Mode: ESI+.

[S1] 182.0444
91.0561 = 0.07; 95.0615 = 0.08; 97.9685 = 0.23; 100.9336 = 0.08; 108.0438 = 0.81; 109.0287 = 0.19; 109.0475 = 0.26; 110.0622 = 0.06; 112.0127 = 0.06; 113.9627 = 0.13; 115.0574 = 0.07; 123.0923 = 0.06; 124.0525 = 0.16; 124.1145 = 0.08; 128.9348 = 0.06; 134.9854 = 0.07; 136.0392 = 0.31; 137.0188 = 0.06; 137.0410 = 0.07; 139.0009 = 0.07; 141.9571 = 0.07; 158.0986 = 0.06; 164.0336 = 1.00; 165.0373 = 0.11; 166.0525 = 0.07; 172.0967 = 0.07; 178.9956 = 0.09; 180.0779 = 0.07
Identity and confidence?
Likely formula C8H7NO4 ([M+H]+, ion C8H8NO4+). Estimated probability 0.87. RT 1.1 min.
Annotated peaks: m/z 108.0438 C6H6NO+ | m/z 109.0287 C6H5O2+ | m/z 136.0392 C7H6NO2+ | m/z 164.0336 C8H6NO3+

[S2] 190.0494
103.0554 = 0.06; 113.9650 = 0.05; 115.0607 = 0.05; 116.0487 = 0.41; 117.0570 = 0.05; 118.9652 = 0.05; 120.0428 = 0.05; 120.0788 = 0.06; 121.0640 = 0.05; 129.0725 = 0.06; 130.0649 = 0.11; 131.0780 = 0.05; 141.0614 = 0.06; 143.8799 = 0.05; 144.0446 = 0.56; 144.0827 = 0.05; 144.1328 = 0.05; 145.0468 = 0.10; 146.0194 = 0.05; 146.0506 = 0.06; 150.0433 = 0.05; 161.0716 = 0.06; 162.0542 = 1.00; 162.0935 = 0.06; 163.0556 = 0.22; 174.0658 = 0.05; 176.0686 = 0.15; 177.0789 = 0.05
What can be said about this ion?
Likely Kynurenic acid, O=C(O)c1cc(=O)c2ccccc2[nH]1 (C10H7NO3, [M+H]+). Likely class: Quinolines and derivatives. A better scan would help confirm this. Estimated probability 0.83. RT 1.5 min.
Annotated peaks: m/z 116.0487 C8H6N+ | m/z 120.0428 C7H6NO+ | m/z 144.0446 C9H6NO+ | m/z 162.0542 C9H8NO2+
Possible structures for C10H7NO3 [M+H]+ (probability): Kynurenic acid, O=C(O)c1cc(=O)c2ccccc2[nH]1 0.83 | something else 0.17

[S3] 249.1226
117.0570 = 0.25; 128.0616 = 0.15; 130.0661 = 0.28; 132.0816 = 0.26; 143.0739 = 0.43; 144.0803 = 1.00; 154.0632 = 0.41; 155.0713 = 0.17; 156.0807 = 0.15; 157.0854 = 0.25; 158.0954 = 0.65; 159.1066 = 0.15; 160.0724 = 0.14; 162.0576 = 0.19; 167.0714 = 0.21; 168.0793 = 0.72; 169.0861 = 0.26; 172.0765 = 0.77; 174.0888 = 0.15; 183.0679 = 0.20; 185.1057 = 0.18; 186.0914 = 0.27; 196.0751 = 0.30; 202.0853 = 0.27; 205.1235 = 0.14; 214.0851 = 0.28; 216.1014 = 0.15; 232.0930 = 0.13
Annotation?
Likely formula C13H16N2O3 ([M+H]+, ion C13H17N2O3+). Estimated probability 0.77. RT 1.3 min.
Annotated peaks: m/z 117.0570 C8H7N+• | m/z 128.0616 C10H8+• | m/z 144.0803 C10H10N+ | m/z 155.0713 C11H9N+• | m/z 156.0807 C11H10N+ | m/z 157.0854 C8H13O3+ | m/z 158.0954 C11H12N+ | m/z 167.0714 C12H9N+• | m/z 168.0793 C12H10N+ | m/z 169.0861 C9H13O3+ | m/z 183.0679 C12H9NO+• | m/z 185.1057 C12H13N2+ | m/z 186.0914 C12H12NO+ | m/z 196.0751 C13H10NO+ | m/z 202.0853 C12H12NO2+ | m/z 214.0851 C13H12NO2+
Possible structures for C13H16N2O3 [M+H]+ (probability): 2-amino-3-[2-(2-hydroxyethyl)-1H-indol-3-yl]propanoic acid, NC(Cc1c(CCO)[nH]c2ccccc12)C(=O)O 0.26 | NC(CC12COCC1Nc1ccccc12)C(=O)O 0.06 | NC(CC12CCOC1Nc1ccccc12)C(=O)O 0.04 | NC(CC12OCCC1Nc1ccccc12)C(=O)O 0.04 | something else 0.60

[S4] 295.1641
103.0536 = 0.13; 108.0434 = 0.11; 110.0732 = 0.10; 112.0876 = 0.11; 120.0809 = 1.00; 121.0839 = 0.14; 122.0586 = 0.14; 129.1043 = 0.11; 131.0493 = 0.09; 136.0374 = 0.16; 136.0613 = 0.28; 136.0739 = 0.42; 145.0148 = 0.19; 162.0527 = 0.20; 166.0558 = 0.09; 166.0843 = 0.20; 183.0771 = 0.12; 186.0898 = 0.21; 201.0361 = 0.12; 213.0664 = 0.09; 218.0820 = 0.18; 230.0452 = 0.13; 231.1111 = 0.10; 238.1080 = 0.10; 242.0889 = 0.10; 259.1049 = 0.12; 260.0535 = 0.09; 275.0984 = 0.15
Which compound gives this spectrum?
Ion formula probably C15H23N2O4+. A better scan would help confirm this. RT 1.2 min.

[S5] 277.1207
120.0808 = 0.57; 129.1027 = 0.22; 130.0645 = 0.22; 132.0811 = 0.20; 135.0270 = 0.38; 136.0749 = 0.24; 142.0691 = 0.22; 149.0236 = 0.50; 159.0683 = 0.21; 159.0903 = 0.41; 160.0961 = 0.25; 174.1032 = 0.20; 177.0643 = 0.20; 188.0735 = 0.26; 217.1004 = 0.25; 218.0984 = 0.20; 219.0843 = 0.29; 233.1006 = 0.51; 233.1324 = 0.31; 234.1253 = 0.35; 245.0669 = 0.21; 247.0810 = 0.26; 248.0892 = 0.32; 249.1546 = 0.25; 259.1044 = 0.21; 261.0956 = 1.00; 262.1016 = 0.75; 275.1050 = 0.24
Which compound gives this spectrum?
Mass differences fit C2H4O2 to 217.1004. Small ions: 159.0903 C10H11N2+, 132.0811 C9H10N+, 130.0645 C9H8N+, 129.1027 C6H13N2O+, 120.0808 C8H10N+. Often a marker: 159.0903 (tryptophan immonium), 130.0645 (indole methylene), 120.0808 (phenylalanine immonium); isomers are possible. RT 1.1 min.

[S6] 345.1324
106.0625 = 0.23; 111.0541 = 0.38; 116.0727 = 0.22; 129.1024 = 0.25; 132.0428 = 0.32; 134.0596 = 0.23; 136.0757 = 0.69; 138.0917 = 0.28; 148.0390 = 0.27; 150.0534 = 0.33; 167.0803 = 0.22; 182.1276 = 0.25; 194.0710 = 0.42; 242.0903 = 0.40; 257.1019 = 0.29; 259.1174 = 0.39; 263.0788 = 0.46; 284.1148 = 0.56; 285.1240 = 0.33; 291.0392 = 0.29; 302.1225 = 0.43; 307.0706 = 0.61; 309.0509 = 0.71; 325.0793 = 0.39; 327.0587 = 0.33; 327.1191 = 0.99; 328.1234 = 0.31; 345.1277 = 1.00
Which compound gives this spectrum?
Small ions: 138.0917 C8H12NO+, 136.0757 C8H10NO+, 129.1024 C6H13N2O+, 111.0541 C5H7N2O+. Often a marker: 136.0757 (tyrosine immonium); isomers are possible. RT 1.2 min.

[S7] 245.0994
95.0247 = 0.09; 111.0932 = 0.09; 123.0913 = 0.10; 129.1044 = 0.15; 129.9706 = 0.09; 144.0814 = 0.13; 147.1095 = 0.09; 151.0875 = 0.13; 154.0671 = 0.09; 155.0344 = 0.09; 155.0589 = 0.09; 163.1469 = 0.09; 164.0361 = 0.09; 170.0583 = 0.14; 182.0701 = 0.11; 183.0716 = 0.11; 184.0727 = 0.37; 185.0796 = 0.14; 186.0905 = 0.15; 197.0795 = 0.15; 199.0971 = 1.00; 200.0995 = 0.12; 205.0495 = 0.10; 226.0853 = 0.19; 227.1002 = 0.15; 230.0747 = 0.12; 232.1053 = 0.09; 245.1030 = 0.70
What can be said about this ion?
Small ions: 123.0913 C7H11N2+. RT 1.3 min.

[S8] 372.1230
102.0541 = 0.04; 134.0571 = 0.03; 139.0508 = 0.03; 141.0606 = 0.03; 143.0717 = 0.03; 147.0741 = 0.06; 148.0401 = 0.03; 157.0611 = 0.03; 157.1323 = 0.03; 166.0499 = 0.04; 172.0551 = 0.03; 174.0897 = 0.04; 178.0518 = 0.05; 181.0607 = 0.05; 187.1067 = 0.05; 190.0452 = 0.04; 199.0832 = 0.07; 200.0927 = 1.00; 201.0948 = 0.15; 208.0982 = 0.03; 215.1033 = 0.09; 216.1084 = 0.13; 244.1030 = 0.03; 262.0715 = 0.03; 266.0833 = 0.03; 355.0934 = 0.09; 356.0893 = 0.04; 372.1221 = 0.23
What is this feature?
Tentative formulas, best first: C15H22N3O6S+ (score 0.08, explains 92%). RT 1.0 min.

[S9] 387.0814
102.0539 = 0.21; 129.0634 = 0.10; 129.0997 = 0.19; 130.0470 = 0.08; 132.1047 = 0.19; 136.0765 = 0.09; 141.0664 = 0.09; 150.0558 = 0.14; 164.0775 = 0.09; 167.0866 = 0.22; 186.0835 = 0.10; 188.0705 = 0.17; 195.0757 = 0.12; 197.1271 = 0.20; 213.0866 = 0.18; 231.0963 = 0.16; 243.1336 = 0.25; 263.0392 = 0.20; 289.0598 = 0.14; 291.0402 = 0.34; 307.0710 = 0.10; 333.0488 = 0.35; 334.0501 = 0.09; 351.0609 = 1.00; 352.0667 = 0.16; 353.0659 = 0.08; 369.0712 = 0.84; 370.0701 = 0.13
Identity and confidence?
Ion formula probably C18H15N2O8+. A better scan would help confirm this. Estimated probability 0.72. RT 1.2 min.
Annotated peaks: m/z 102.0539 C4H8NO2+ | m/z 188.0705 C11H10NO2+ | m/z 289.0598 C17H9N2O3+ | m/z 307.0710 C17H11N2O4+ | m/z 351.0609 C18H11N2O6+ | m/z 369.0712 C18H13N2O7+

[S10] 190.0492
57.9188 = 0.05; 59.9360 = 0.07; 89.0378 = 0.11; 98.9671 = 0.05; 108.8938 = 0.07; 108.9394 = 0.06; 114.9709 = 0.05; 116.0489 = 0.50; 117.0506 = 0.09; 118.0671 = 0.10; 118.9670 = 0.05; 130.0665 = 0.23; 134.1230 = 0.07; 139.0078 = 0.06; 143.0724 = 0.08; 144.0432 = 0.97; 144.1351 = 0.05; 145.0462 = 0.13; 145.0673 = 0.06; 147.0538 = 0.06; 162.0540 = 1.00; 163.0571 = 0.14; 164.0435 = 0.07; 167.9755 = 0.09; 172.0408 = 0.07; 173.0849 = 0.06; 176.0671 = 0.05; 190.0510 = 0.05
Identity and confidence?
Likely formula C10H7NO3 ([M+H]+, ion C10H8NO3+). A better scan would help confirm this. Estimated probability 0.83. RT 1.4 min.
Annotated peaks: m/z 89.0378 C7H5+ | m/z 116.0489 C8H6N+ | m/z 144.0432 C9H6NO+ | m/z 162.0540 C9H8NO2+ | m/z 190.0510 precursor
Possible structures for C10H7NO3 [M+H]+ (probability): Kynurenic acid, O=C(O)c1cc(=O)c2ccccc2[nH]1 0.25 | 8-hydroxy-2-quinolinecarboxylic acid, O=C(O)c1ccc2cccc(O)c2n1 0.03 | something else 0.72

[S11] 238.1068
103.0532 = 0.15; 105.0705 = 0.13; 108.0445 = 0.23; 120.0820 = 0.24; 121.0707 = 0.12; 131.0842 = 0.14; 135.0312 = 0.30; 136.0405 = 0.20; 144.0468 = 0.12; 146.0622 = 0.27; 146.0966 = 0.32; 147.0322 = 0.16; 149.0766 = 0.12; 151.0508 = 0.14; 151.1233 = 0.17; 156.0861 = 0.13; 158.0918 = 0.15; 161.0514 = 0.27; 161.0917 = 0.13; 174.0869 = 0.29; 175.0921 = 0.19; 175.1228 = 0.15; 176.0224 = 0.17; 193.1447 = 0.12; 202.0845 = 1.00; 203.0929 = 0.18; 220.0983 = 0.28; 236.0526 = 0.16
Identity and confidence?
Likely formula C12H15NO4 ([M+H]+, ion C12H16NO4+). RT 1.4 min.

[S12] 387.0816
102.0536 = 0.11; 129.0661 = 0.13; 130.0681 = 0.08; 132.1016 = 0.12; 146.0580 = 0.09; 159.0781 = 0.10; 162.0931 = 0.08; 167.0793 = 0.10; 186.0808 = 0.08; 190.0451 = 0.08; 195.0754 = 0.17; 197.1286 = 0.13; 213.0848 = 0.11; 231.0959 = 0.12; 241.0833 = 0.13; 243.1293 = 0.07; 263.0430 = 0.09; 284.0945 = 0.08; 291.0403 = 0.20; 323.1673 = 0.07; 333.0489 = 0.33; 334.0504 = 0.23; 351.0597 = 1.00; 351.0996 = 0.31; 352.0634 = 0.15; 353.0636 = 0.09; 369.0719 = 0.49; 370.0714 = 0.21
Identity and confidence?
Likely formula C18H14N2O8 ([M+H]+, ion C18H15N2O8+). A better scan would help confirm this. Estimated probability 0.72. RT 1.2 min.
Annotated peaks: m/z 102.0536 C4H8NO2+ | m/z 241.0833 C15H13O3+ | m/z 351.0597 C18H11N2O6+ | m/z 369.0719 C18H13N2O7+

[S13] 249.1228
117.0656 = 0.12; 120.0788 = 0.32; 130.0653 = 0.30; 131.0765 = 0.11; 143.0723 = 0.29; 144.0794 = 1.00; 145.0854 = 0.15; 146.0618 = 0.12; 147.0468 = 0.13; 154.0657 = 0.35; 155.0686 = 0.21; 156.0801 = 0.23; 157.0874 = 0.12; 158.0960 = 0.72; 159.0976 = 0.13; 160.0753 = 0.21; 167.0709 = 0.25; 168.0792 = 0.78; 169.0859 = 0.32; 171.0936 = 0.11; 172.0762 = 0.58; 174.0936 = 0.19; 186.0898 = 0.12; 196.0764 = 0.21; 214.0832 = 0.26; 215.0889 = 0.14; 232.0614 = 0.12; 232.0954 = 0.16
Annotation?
Likely formula C13H16N2O3 ([M+H]+, ion C13H17N2O3+). Estimated probability 0.78. RT 1.4 min.
Annotated peaks: m/z 117.0656 C4H9N2O2+ | m/z 130.0653 C9H8N+ | m/z 143.0723 C10H9N+• | m/z 144.0794 C10H10N+ | m/z 155.0686 C8H11O3+ | m/z 156.0801 C11H10N+ | m/z 157.0874 C11H11N+• | m/z 158.0960 C11H12N+ | m/z 160.0753 C10H10NO+ | m/z 168.0792 C12H10N+ | m/z 169.0859 C9H13O3+ | m/z 186.0898 C12H12NO+ | m/z 232.0954 C13H14NO3+
Possible structures for C13H16N2O3 [M+H]+ (probability): 2-amino-3-[2-(2-hydroxyethyl)-1H-indol-3-yl]propanoic acid, NC(Cc1c(CCO)[nH]c2ccccc12)C(=O)O 0.26 | NC(CC12COCC1Nc1ccccc12)C(=O)O 0.06 | NC(CC12CCOC1Nc1ccccc12)C(=O)O 0.04 | NC(CC12OCCC1Nc1ccccc12)C(=O)O 0.04 | something else 0.60

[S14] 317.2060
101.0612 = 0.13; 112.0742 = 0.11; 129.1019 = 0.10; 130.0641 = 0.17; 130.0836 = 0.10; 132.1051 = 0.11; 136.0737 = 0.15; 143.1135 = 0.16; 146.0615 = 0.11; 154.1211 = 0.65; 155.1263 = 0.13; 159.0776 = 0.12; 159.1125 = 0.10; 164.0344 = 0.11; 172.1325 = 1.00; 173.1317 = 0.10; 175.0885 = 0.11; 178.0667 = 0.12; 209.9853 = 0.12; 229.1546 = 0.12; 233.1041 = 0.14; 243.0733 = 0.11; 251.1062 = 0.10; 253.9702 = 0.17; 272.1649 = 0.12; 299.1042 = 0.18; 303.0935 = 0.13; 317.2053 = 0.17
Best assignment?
Ion formula probably C15H29N2O5+. Likely class: Carboxylic acids and derivatives. Estimated probability 0.57. RT 1.3 min.
Annotated peaks: m/z 112.0742 C6H10NO+ | m/z 129.1019 C6H13N2O+ | m/z 130.0641 C9H8N+ | m/z 154.1211 C9H16NO+ | m/z 159.1125 C7H15N2O2+ | m/z 164.0344 C8H6NO3+ | m/z 172.1325 C9H18NO2+ | m/z 173.1317 C13H17+ | m/z 229.1546 C11H21N2O3+ | m/z 317.2053 precursor

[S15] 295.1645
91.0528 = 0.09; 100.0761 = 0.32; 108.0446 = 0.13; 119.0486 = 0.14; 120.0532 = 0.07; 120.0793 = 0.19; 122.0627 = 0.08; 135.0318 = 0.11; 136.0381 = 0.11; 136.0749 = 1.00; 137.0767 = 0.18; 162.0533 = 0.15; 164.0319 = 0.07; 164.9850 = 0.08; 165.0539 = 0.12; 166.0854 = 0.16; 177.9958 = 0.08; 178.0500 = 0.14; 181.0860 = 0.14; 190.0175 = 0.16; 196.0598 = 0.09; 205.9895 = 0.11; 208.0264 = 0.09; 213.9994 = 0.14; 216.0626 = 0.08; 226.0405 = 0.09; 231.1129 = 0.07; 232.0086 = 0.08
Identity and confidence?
Likely formula C15H22N2O4 ([M+H]+, ion C15H23N2O4+). Likely class: Carboxylic acids and derivatives. Estimated probability 0.80. RT 1.6 min.
Annotated peaks: m/z 91.0528 C7H7+ | m/z 100.0761 C5H10NO+ | m/z 108.0446 C6H6NO+ | m/z 119.0486 C8H7O+ | m/z 120.0793 C8H10N+ | m/z 135.0318 C7H5NO2+• | m/z 136.0381 C7H6NO2+ | m/z 136.0749 C8H10NO+ | m/z 162.0533 C9H8NO2+ | m/z 165.0539 C9H9O3+ | m/z 166.0854 C9H12NO2+ | m/z 178.0500 C9H8NO3+ | m/z 181.0860 C10H13O3+ | m/z 196.0598 C9H10NO4+ | m/z 231.1129 C13H15N2O2+

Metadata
The study covers: Homo sapiens, Rattus norvegicus
Instrument: maXis
Preparation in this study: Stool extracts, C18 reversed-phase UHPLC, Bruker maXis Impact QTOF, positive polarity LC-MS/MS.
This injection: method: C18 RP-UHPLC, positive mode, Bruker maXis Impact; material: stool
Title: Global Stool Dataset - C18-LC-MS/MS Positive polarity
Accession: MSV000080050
